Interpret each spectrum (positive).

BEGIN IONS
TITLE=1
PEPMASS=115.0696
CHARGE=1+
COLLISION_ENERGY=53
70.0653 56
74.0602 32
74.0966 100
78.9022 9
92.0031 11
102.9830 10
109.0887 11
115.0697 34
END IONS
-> Ion formula probably C4H8N3O+. What was isolated is the M+1 isotope of that ion. It comes off at 1.4 min.

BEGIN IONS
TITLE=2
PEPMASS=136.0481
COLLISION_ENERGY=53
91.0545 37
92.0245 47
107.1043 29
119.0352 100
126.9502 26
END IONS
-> The ion is C4H7N3NaO+. Another ion of the same compound would help confirm this. The spectrum may be mixed. It comes off at 1.8 min.

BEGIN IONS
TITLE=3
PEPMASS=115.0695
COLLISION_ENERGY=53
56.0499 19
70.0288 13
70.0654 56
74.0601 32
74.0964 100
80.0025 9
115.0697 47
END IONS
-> The ion is C4H8N3O+. What was isolated is the M+1 isotope of that ion. It comes off at 1.8 min.

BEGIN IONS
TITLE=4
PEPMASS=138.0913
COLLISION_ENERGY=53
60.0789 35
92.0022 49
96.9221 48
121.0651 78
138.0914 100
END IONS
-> The ion is C8H12NO+. It comes off at 1.9 min.

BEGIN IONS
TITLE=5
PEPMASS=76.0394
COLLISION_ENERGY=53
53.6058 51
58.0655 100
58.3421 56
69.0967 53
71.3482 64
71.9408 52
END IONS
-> The ion is C2H6NO2+. Possibly formed in the source. Some main peaks are unassigned, so the spectrum may be mixed. It comes off at 2.1 min.

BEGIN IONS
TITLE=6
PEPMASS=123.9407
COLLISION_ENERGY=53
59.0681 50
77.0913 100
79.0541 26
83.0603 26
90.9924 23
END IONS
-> Unassigned. The spectrum may be mixed. It comes off at 2.2 min.

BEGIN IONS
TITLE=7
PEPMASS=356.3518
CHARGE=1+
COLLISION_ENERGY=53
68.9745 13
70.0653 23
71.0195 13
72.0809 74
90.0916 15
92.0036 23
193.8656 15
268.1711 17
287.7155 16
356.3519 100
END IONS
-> Ion C22H46NO2+, likely [M+H]+ of C22H45NO2; structure open. Likely class: Fatty Acyls. A better scan would help confirm this. It comes off at 2.2 min.
Peaks: 356.3519 C22H46NO2+ precursor | 90.0916 C4H12NO+ | 72.0809 C4H10N+ | 70.0653 C4H8N+
Ranked candidates for C22H45NO2 [M+H]+: 2-(dimethylamino)ethyl octadecanoate, CCCCCCCCCCCCCCCCCC(=O)OCCN(C)C, p=0.26 | 1-(dimethylamino)ethyl octadecanoate, CCCCCCCCCCCCCCCCCC(=O)OC(C)N(C)C, p=0.04 | not listed, p=0.70

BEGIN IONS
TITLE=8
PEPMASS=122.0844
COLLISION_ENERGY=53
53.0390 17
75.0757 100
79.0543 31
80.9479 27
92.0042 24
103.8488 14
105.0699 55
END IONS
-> Unknown. The spectrum may be mixed. It comes off at 2.2 min.

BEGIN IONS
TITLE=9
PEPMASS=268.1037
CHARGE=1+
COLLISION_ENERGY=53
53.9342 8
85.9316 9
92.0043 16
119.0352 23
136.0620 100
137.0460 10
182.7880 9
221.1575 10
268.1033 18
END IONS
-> Likely Adenosine, Nc1ncnc2c1ncn2C1OC(CO)C(O)C1O (C10H13N5O4, [M+H]+). Likely class: Purine nucleosides. It comes off at 2.3 min.
Peaks: 268.1033 C10H14N5O4+ precursor | 137.0460 C5H5N4O+ (C5H9NO3 lost) | 136.0620 C5H6N5+ protonated adenine | 119.0352 C5H3N4+ (C5H11NO4 lost)
Ranked candidates for C10H13N5O4 [M+H]+: Adenosine, Nc1ncnc2c1ncn2C1OC(CO)C(O)C1O, p=0.81 | not listed, p=0.19

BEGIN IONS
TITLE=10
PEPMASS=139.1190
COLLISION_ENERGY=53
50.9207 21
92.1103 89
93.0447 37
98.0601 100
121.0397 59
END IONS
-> No annotation. It comes off at 2.4 min.

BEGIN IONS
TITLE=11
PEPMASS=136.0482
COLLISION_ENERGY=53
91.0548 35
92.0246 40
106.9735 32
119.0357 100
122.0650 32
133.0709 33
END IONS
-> The ion is C4H7N3NaO+. Another ion of the same compound would help confirm this. The spectrum may be mixed. It comes off at 2.5 min.

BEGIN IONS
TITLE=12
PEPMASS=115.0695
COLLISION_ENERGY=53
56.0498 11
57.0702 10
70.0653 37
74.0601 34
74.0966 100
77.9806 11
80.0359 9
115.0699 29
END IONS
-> The ion is C4H8N3O+. What was isolated is the M+1 isotope of that ion. It comes off at 2.6 min.

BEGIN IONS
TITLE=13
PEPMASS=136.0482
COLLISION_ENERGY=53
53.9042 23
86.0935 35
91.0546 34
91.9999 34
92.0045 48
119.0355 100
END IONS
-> Ion formula probably C4H7N3NaO+. Another ion of the same compound would help confirm this. The spectrum may be mixed. It comes off at 3.3 min.

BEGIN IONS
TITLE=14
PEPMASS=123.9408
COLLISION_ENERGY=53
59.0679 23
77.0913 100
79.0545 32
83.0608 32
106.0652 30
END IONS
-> Unknown. The spectrum may be mixed. It comes off at 3.3 min.

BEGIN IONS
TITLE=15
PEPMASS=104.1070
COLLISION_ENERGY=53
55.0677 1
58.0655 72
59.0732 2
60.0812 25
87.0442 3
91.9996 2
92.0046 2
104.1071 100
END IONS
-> Tentatively Choline, C[N+](C)(C)CCO or a related isomer (C5H14NO, [M]+). Likely class: Organonitrogen compounds. The spectrum may be mixed. It comes off at 3.3 min.
Peaks: 104.1071 C5H14NO+ precursor | 60.0812 C3H10N+ (C2H4O lost) | 58.0655 C3H8N+ (C2H6O lost)
Ranked candidates for C5H14NO [M]+: Choline, C[N+](C)(C)CCO, p=0.46 | not listed, p=0.54

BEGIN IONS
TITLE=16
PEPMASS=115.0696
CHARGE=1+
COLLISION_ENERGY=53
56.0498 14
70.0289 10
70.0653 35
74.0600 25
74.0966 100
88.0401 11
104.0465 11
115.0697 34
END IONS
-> Ion formula probably C4H8N3O+. What was isolated is the M+1 isotope of that ion. It comes off at 3.3 min.

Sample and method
Acquired on: Thermo Q Exactive Orbitrap
Run type: blank
Study: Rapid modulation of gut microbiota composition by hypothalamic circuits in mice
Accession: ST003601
